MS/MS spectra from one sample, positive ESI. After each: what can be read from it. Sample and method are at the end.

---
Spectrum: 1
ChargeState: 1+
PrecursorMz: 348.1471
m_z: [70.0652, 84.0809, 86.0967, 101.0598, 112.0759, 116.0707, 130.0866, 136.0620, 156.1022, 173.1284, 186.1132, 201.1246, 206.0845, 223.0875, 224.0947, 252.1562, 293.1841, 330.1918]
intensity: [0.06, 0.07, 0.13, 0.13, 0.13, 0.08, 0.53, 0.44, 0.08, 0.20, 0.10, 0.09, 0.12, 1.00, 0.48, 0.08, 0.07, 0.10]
Fragments with one fitting formula: 156.1022 C8H14NO2+, 136.0620 C5H6N5+, 130.0866 C6H12NO2+, 116.0707 C5H10NO2+, 112.0759 C6H10NO+, 101.0598 C5H9O2+, 86.0967 C5H12N+, 84.0809 C5H10N+, 70.0652 C4H8N+. Often a marker: 136.0620 (protonated adenine); isomers are possible. It comes off at 31 s.

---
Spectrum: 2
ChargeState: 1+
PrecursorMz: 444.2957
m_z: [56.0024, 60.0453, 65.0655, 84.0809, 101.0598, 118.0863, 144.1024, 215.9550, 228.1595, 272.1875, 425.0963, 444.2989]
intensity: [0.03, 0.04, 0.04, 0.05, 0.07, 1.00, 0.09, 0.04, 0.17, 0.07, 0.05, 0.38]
Formula candidates: C23H42NO7+, score 0.62. If C23H42NO7+: main product ions: 228.1595 C12H22NO3+, 101.0598 C5H9O2+. It comes off at 197 s.

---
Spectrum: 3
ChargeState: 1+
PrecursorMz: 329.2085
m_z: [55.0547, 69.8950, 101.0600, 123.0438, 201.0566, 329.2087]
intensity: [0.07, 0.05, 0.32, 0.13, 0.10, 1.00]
Ion formula probably C16H29N2O5+. This scan alone may not settle the call. (p = 0.66). It comes off at 127 s.
Chance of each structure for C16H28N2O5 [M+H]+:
- CC(C)CC(NC(=O)OC(C)(C)C)C(=O)N1CCCC1C(=O)O (17%)
- something else (83%)
Fragment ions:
- 55.0547 C4H7+
- 101.0600 C5H9O2+
- 123.0438 C7H7O2+
- 329.2087 C16H29N2O5+ precursor

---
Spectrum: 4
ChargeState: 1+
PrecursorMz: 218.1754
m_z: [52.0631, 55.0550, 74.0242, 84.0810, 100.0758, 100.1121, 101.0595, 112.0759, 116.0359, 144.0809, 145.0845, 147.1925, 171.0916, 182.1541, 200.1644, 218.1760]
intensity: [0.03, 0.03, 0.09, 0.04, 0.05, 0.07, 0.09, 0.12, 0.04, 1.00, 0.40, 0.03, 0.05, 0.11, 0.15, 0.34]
C11H24NO3+; most likely C11H23NO3 as [M+H]+. No structure assigned. It comes off at 94 s.

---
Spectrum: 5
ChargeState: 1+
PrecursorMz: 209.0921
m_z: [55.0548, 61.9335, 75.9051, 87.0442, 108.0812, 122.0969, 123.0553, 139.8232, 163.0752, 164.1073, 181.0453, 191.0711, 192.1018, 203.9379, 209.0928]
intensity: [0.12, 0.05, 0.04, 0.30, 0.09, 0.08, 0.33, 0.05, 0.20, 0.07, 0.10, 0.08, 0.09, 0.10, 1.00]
C10H13N2O3+; most likely C10H12N2O3 as [M+H]+. No structure assigned. (p = 0.82). It comes off at 47 s.
Fragment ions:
- 55.0548 C4H7+
- 87.0442 C4H7O2+
- 108.0812 C7H10N+
- 122.0969 C8H12N+
- 123.0553 C6H7N2O+
- 209.0928 C10H13N2O3+ precursor

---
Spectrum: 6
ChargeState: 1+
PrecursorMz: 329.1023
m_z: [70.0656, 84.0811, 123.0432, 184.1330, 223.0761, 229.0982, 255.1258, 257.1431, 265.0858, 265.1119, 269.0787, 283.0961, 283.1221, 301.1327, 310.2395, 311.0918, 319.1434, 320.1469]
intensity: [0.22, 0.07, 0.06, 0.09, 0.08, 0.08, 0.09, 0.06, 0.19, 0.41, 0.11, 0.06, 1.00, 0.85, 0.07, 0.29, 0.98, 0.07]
Mass differences fit H2O to 311.0918, CH2O2 + H2O to 265.0858. Fragments with one fitting formula: 84.0811 C5H10N+, 70.0656 C4H8N+. Often a marker: 70.0656 (proline immonium); isomers are possible. It comes off at 172 s.

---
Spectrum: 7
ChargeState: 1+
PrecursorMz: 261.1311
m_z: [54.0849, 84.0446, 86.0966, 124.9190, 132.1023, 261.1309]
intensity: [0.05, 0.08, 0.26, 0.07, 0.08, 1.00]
Fragments with one fitting formula: 132.1023 C6H14NO2+, 86.0966 C5H12N+, 84.0446 C4H6NO+. Often a marker: 86.0966 (leucine or isoleucine immonium), 84.0446 (glutamate or glutamine fragment); isomers are possible. It comes off at 47 s.

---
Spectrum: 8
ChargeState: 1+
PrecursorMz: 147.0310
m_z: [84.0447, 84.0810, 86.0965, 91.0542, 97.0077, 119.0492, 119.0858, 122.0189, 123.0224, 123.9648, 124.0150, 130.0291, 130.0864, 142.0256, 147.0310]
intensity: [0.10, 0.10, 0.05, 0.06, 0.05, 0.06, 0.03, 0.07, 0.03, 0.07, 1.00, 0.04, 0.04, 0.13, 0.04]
Fragments with one fitting formula: 84.0447 C4H6NO+. It comes off at 34 s.

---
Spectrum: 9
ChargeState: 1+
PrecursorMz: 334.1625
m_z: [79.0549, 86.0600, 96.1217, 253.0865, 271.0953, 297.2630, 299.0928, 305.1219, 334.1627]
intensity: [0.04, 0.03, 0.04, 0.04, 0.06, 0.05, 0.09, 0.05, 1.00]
The ion is C16H25NNaO5+. This ion alone may not settle the call. It comes off at 197 s.

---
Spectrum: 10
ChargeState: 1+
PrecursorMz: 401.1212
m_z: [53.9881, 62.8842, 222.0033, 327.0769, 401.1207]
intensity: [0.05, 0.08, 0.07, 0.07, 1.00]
Ion formula probably C19H22NaO8+. This ion alone may not settle the call. It comes off at 162 s.

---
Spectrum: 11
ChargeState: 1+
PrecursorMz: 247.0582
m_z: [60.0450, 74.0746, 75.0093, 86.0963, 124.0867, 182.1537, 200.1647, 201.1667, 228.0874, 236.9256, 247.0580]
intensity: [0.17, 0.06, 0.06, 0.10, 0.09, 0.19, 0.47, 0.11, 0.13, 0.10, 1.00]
Fragments with one fitting formula: 124.0867 C6H10N3+, 86.0963 C5H12N+. Often a marker: 86.0963 (leucine or isoleucine immonium); isomers are possible. It comes off at 138 s.

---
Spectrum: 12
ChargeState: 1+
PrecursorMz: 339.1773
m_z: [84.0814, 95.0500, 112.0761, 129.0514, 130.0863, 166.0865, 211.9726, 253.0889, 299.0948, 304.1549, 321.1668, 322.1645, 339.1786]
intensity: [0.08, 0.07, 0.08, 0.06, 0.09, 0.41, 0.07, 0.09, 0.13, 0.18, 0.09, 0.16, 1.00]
Mass differences fit H2O to 321.1668. Fragments with one fitting formula: 130.0863 C6H12NO2+, 112.0761 C6H10NO+. It comes off at 173 s.

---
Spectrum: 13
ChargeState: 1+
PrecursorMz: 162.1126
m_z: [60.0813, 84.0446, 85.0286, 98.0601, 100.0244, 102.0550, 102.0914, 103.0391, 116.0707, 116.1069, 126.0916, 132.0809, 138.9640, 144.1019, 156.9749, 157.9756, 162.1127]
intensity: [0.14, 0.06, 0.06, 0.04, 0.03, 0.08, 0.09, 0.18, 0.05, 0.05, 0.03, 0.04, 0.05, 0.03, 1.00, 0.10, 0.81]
The ion is C7H16NO3+. It comes off at 18 s.

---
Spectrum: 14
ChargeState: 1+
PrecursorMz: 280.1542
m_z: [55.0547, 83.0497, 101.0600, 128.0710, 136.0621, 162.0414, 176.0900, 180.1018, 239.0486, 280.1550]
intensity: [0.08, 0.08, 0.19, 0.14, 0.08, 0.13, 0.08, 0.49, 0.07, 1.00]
Ion formula probably C15H22NO4+. (p = 0.74). It comes off at 46 s.
Fragment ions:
- 55.0547 C4H7+
- 83.0497 C5H7O+
- 101.0600 C5H9O2+
- 128.0710 C6H10NO2+
- 180.1018 C10H14NO2+
- 280.1550 C15H22NO4+ precursor

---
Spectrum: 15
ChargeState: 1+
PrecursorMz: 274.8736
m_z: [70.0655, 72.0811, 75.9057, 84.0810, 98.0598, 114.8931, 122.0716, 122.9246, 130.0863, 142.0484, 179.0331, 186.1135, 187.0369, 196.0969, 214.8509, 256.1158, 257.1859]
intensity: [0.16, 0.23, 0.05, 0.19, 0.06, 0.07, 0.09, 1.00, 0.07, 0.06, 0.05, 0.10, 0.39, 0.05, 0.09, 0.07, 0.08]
Fragments with one fitting formula: 72.0811 C4H10N+, 70.0655 C4H8N+. Often a marker: 70.0655 (proline immonium); isomers are possible. It comes off at 17 s.

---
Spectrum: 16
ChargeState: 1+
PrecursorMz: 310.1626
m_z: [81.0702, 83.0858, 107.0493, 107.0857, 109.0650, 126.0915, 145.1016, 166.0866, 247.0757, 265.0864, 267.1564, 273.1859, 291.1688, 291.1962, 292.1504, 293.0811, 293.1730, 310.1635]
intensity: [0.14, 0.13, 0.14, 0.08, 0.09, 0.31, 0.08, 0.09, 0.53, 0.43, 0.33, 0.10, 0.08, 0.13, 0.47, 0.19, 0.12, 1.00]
Mass differences fit HNCO to 267.1564. Fragments with one fitting formula: 145.1016 C11H13+, 126.0915 C7H12NO+, 109.0650 C7H9O+, 107.0857 C8H11+, 107.0493 C7H7O+, 83.0858 C6H11+, 81.0702 C6H9+. It comes off at 185 s.

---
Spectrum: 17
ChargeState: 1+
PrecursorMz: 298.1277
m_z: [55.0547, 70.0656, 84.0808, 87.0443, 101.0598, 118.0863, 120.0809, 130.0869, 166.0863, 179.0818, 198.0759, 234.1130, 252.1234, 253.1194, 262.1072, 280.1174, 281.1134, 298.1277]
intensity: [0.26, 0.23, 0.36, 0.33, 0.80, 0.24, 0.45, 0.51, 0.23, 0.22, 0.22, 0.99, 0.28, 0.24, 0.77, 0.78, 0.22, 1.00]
Ion formula probably C14H20NO6+. This ion alone may not settle the call. (p = 0.81). It comes off at 31 s.
Fragment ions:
- 55.0547 C4H7+
- 70.0656 C4H8N+
- 84.0808 C5H10N+
- 87.0443 C4H7O2+
- 101.0598 C5H9O2+
- 118.0863 C5H12NO2+
- 120.0809 C8H10N+
- 130.0869 C6H12NO2+
- 166.0863 C9H12NO2+
- 198.0759 C9H12NO4+
- 234.1130 C13H16NO3+
- 252.1234 C13H18NO4+
- 262.1072 C14H16NO4+
- 280.1174 C14H18NO5+
- 298.1277 C14H20NO6+ precursor

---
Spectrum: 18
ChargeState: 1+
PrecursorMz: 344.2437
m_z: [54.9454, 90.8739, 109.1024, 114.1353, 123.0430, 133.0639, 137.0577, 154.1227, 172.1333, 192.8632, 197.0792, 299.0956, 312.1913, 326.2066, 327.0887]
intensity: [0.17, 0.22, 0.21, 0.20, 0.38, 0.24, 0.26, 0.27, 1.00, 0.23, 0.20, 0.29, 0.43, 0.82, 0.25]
Ion formula probably C18H34NO5+. It comes off at 181 s.

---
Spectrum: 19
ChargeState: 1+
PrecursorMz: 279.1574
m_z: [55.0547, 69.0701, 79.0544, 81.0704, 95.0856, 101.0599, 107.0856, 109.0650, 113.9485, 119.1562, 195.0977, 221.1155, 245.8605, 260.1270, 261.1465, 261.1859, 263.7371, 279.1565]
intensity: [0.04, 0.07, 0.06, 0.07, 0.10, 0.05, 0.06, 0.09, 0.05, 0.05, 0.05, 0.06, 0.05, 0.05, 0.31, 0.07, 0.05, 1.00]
Ion formula probably C14H24NaO4+. This spectrum alone may not be enough to confirm it. (p = 0.56). It comes off at 221 s.
Fragment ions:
- 55.0547 C4H7+
- 69.0701 C5H9+
- 79.0544 C6H7+
- 81.0704 C6H9+
- 95.0856 C7H11+
- 101.0599 C5H9O2+
- 107.0856 C8H11+
- 109.0650 C7H9O+
- 221.1155 C11H18NaO3+
- 261.1465 C14H22NaO3+
- 279.1565 C14H24NaO4+ precursor

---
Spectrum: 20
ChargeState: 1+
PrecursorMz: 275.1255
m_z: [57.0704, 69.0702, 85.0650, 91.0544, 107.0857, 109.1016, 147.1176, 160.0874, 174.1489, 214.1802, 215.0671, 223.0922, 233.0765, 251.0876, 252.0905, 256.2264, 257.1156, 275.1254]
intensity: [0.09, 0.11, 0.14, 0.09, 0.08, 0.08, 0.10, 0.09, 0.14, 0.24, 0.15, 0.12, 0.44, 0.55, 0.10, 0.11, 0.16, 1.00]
Ion formula probably C14H20NaO4+. It comes off at 194 s.

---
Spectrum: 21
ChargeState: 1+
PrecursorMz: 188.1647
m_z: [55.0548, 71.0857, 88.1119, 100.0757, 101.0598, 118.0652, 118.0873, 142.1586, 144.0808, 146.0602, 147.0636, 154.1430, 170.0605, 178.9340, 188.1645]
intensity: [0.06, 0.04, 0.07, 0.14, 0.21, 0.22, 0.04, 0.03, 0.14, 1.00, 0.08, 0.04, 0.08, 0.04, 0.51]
C10H22NO2+; most likely C10H21NO2 as [M+H]+. No structure assigned. Much of the strong signal is not assigned to this ion. It comes off at 60 s.

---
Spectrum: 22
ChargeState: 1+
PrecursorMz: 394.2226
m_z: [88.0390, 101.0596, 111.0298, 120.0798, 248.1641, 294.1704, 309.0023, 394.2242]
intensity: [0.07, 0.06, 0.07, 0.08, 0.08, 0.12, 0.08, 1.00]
Ion formula probably C21H32NO6+. (p = 0.58). It comes off at 182 s.
Fragment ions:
- 88.0390 C3H6NO2+
- 101.0596 C5H9O2+
- 111.0298 C2H7O5+
- 248.1641 C15H22NO2+
- 294.1704 C16H24NO4+
- 394.2242 C21H32NO6+ precursor

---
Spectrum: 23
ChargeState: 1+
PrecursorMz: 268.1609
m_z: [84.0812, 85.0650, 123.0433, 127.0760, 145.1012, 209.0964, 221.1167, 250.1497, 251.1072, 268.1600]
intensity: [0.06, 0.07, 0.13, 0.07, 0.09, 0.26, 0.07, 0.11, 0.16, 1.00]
Mass differences fit H2O to 250.1497. It comes off at 174 s.

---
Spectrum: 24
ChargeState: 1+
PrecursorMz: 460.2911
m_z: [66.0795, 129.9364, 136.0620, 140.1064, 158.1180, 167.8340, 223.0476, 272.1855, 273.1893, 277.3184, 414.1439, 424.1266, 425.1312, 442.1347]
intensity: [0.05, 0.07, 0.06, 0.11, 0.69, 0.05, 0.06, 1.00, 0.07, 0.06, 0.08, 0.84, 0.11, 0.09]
Fragments with one fitting formula: 158.1180 C8H16NO2+, 136.0620 C5H6N5+. It comes off at 214 s.

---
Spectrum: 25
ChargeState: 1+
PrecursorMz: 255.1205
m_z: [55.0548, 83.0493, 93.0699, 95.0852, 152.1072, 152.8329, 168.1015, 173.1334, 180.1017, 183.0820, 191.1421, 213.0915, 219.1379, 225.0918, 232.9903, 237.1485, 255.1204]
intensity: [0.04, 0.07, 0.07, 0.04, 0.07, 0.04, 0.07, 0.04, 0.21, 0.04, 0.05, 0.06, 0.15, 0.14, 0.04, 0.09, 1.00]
Ion formula probably C11H20NaO5+. This ion alone may not settle the call. It comes off at 190 s.

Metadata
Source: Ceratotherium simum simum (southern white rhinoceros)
MS platform: Q Exactive
Health: healthy
Latitude and longitude as deposited: 32.88 N, 117.23 W
Method: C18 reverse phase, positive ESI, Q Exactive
Material: feces
Sex: female
Setting: zoo
Extract: methanol-water (1:1)
Dataset: SD Zoo - Rhino fecal samples 2019
